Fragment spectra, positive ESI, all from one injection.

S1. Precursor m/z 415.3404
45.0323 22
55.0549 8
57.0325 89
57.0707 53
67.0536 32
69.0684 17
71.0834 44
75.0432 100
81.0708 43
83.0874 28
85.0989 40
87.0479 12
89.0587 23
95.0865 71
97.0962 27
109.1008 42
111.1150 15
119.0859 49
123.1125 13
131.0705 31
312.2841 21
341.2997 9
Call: Ion C24H47O5+, likely [M+H]+ of C24H46O5; structure open. (p = 0.80). Retention time: 0.6 min.
Structure candidates for C24H48O6 [M+H-H2O]+, most likely first: 3-(2,3-Dihydroxypropoxy)-2-hydroxypropyl stearate, CCCCCCCCCCCCCCCCCC(=O)OCC(O)COCC(O)CO, p=0.11 | [2-(2,3-dihydroxypropoxy)-3-hydroxypropyl] octadecanoate, CCCCCCCCCCCCCCCCCC(=O)OCC(CO)OCC(O)CO, p=0.03 | not listed, p=0.86
Fragment ions: 131.0705 = C6H11O3+ | 119.0859 = C9H11+ | 109.1008 = C8H13+ | 95.0865 = C7H11+ | 81.0708 = C6H9+ | 75.0432 = C3H7O2+ | 69.0684 = C5H9+ | 67.0536 = C5H7+ | 57.0707 = C4H9+ | 57.0325 = C3H5O+ | 55.0549 = C4H7+ | 45.0323 = C2H5O+

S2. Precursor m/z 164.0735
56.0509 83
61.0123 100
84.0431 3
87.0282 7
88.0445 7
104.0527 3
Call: Composition C6H14NO2S+; not identified further. Some main peaks are unassigned, so the spectrum may be mixed. Retention time: 0.6 min.

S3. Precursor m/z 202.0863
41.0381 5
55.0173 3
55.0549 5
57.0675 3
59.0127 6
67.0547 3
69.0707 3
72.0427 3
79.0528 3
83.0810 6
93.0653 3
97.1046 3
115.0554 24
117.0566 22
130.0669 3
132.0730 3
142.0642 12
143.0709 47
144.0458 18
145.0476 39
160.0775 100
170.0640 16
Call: Best ion formula, uncertain: C12H12NO2+. A better scan would help confirm this. Some main peaks are unassigned, so the spectrum may be mixed. Retention time: 0.6 min.

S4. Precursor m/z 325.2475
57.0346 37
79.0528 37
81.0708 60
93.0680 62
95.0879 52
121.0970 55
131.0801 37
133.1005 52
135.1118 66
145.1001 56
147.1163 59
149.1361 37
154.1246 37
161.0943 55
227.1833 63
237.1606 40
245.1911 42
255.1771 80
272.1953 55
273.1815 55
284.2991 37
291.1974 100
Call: Best ion formula, uncertain: C18H33N2O3+. This spectrum alone may not be enough to confirm it. (p = 0.67). Retention time: 0.6 min.
Fragment ions: 245.1911 = C17H25O+ (loss of CH8N2O2) | 237.1606 = C13H21N2O2+ (loss of C5H12O) | 161.0943 = C11H13O+ | 147.1163 = C11H15+ | 145.1001 = C11H13+ | 135.1118 = C5H15N2O2+ | 133.1005 = C10H13+ | 131.0801 = C5H11N2O2+ | 121.0970 = C4H13N2O2+ | 81.0708 = C6H9+ | 79.0528 = C6H7+ | 57.0346 = C3H5O+

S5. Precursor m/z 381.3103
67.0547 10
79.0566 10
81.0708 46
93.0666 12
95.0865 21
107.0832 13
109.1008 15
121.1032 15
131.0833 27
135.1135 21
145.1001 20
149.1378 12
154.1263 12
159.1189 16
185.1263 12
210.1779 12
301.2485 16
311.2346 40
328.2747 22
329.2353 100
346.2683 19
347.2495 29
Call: Best ion formula, uncertain: C22H41N2O3+. This spectrum alone may not be enough to confirm it. Some main peaks are unassigned, so the spectrum may be mixed. Retention time: 0.6 min.

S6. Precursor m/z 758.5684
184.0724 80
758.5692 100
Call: Ion C42H81NO8P+, likely [M+H]+ of C42H80NO8P; structure open. A better scan would help confirm this. (p = 0.87). Retention time: 0.6 min.
Fragment ions: 758.5692 = C42H81NO8P+ (precursor) | 184.0724 = C5H15NO4P+

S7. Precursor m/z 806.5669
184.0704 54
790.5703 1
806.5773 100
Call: Composition C46H81NO8P+; not identified further. A better scan would help confirm this. Retention time: 0.6 min.

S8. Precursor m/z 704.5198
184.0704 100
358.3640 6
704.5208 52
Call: Best ion formula, uncertain: C38H75NO8P+. A better scan would help confirm this. Retention time: 0.6 min.

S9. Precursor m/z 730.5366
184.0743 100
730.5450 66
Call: Ion C40H77NO8P+, likely [M+H]+ of C40H76NO8P; structure open. (p = 0.90). Retention time: 0.6 min.

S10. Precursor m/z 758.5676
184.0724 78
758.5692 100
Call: Ion C42H81NO8P+, likely [M+H]+ of C42H80NO8P; structure open. A better scan would help confirm this. (p = 0.87). Retention time: 0.6 min.
Fragment ions: 758.5692 = C42H81NO8P+ (precursor) | 184.0724 = C5H15NO4P+

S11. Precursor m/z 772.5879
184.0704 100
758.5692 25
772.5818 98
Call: Composition C43H83NO8P+; not identified further. A better scan would help confirm this. Retention time: 0.6 min.

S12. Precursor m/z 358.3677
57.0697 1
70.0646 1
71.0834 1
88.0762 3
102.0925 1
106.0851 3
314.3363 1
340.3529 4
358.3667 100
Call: Composition C22H48NO2+; not identified further. (p = 1.00). Retention time: 0.6 min.
Fragment ions: 358.3667 = C22H48NO2+ (precursor) | 57.0697 = C4H9+

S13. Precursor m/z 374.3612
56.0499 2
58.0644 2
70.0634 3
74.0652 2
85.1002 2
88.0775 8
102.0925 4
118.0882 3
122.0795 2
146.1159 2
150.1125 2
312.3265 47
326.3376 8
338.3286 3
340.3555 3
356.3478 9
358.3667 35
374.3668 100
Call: Tentative formulas, best first: C22H48NO3+ (score 0.90, explains 60%). Top candidate: [M+H]+ of C22H47NO3. If C22H48NO3+: main product ions: 312.3265 C20H42NO+, 102.0925 C5H12NO+. Retention time: 0.6 min.

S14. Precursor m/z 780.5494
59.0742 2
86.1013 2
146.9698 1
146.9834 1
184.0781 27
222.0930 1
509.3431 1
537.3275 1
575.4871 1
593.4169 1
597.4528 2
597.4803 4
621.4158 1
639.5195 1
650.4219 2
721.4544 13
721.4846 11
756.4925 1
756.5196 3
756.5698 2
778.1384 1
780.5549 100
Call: Best ion formula, uncertain: C44H79NO8P+. Retention time: 0.6 min.

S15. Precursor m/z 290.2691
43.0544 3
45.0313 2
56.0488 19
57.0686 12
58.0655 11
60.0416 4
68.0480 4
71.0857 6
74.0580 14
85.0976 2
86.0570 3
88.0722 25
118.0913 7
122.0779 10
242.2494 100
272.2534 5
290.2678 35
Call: [M+H]+ of C16H35NO3; a weak lead is N,N-bis(2-hydroxyethyl)dodecan-1-amine oxide, CCCCCCCCCCCC[N+]([O-])(CCO)CCO or something close to it. A better scan would help confirm this. (p = 0.57). Retention time: 0.6 min.
Structure candidates for C16H35NO3 [M+H]+, most likely first: N,N-bis(2-hydroxyethyl)dodecan-1-amine oxide, CCCCCCCCCCCC[N+]([O-])(CCO)CCO, p=0.57 | not listed, p=0.43
Fragment ions: 290.2678 = C16H36NO3+ (precursor) | 242.2494 = C15H32NO+ (loss of CH4O2) | 71.0857 = C5H11+ | 58.0655 = C3H8N+ | 57.0686 = C4H9+ | 56.0488 = C3H6N+

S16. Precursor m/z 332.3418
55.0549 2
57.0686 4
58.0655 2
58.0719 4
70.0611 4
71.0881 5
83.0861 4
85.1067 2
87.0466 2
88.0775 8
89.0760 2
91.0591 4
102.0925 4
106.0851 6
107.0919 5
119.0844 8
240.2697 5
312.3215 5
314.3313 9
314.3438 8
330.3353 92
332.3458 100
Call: Best ion formula, uncertain: C20H44NO2+. What was isolated is the M+2 isotope of that ion. (p = 0.87). Retention time: 0.6 min.

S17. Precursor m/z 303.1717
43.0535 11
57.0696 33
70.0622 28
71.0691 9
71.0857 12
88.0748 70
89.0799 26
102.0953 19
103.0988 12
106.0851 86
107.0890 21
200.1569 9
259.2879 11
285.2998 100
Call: Fragments with one fitting formula: 106.0851 C4H12NO2+, 103.0988 C3H11N4+, 88.0748 C4H10NO+, 71.0857 C5H11+, 57.0696 C4H9+, 43.0535 C3H7+. The spectrum may be mixed. Retention time: 0.6 min.

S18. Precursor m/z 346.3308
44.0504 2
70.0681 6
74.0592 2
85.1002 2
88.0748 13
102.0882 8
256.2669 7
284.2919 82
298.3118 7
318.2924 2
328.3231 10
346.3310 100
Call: Composition C20H44NO3+; not identified further. A better scan would help confirm this. (p = 0.98). Retention time: 0.6 min.
Structure candidates for C20H43NO3 [M+H]+, most likely first: 2-[2-(2-hydroxyethoxy)ethyl-tetradecylamino]ethanol, CCCCCCCCCCCCCCN(CCO)CCOCCO, p=0.48 | not listed, p=0.52
Fragment ions: 346.3310 = C20H44NO3+ (precursor) | 328.3231 = C20H42NO2+ (loss of H2O) | 298.3118 = C19H40NO+ (loss of CH4O2) | 284.2919 = C18H38NO+ (loss of C2H6O2) | 88.0748 = C4H10NO+

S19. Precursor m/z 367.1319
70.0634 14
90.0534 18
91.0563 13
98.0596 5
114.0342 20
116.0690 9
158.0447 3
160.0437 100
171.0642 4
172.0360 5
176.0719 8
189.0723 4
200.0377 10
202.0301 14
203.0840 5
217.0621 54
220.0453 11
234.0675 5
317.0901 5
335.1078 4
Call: [M+H]+ of C17H22N2O5S; a weak lead is COC(=O)C(NC(=O)Cc1ccccc1)C1NC(C(=O)O)C(C)(C)S1 or something close to it. (p = 0.51). Retention time: 0.6 min.
Structure candidates for C17H22N2O5S [M+H]+, most likely first: COC(=O)C(NC(=O)Cc1ccccc1)C1NC(C(=O)O)C(C)(C)S1, p=0.29 | not listed, p=0.71
Fragment ions: 200.0377 = C8H10NO3S+ | 176.0719 = C10H10NO2+ | 160.0437 = C6H10NO2S+ | 116.0690 = C5H10NO2+ | 98.0596 = C5H8NO+ | 91.0563 = C4H11S+ | 90.0534 = C3H8NO2+

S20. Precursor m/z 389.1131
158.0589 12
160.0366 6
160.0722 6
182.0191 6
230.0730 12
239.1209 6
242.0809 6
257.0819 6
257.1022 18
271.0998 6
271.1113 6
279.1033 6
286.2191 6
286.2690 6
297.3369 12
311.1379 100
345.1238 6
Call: Ion C17H22N2NaO5S+, likely [M+Na]+ of C17H22N2O5S; structure open. Another ion of the same compound would help confirm this. (p = 0.74). Retention time: 0.6 min.
Fragment ions: 345.1238 = C16H22N2NaO3S+ (loss of CO2) | 311.1379 = C16H20N2NaO3+ (loss of CH2O2S) | 160.0722 = C8H11NNaO+ | 160.0366 = C7H7NNaO2+

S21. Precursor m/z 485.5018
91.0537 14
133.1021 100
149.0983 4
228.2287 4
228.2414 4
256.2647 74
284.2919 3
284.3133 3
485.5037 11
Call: Tentative formulas, best first: C30H65N2O2+ (score 0.72, explains 66%). Top candidate: [M+H]+ of C30H64N2O2. If C30H65N2O2+: assigned ions: 256.2647 C16H34NO+, 133.1021 C10H13+, 91.0537 C7H7+. Retention time: 0.6 min.

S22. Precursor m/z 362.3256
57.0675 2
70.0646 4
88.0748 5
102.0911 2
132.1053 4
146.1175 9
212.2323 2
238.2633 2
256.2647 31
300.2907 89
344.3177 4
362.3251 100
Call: [M+H]+ of C20H43NO4; a weak lead is CCCCCCCCCCCCN(CCOCCO)CCOCCO or something close to it. (p = 0.52). Retention time: 0.6 min.
Structure candidates for C20H43NO4 [M+H]+, most likely first: CCCCCCCCCCCCN(CCOCCO)CCOCCO, p=0.33 | not listed, p=0.67
Fragment ions: 362.3251 = C20H44NO4+ (precursor) | 344.3177 = C20H42NO3+ (loss of H2O) | 300.2907 = C18H38NO2+ (loss of C2H6O2) | 256.2647 = C16H34NO+ | 146.1175 = C7H16NO2+ | 88.0748 = C4H10NO+ | 70.0646 = C4H8N+

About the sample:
Species: Homo sapiens
MS platform: ABI Sciex 6600 TripleTOF
Strain: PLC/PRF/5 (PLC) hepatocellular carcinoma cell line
Genotype: circLARP2 knockout
Material: Cultured cells
This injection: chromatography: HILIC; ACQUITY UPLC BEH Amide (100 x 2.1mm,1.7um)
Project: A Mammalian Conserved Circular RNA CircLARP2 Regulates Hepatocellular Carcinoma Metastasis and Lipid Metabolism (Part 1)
